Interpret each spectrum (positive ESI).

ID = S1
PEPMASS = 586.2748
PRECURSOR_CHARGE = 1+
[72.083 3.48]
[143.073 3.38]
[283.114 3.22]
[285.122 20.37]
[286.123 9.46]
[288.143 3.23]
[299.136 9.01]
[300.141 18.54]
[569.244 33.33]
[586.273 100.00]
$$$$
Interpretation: No confident formula. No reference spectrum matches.

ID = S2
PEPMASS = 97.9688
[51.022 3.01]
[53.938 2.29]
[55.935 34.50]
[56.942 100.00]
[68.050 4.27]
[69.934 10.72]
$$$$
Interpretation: Likely inorganic or metal-containing ion. (p = 0.80).

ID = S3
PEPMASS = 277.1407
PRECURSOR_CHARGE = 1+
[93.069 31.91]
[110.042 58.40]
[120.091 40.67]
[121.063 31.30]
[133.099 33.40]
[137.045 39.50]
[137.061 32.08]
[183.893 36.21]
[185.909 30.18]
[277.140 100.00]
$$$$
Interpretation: No confident formula. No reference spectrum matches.

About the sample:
Sample origin: Homo sapiens
Instrument: 6545 Q-TOF LC/MS
Data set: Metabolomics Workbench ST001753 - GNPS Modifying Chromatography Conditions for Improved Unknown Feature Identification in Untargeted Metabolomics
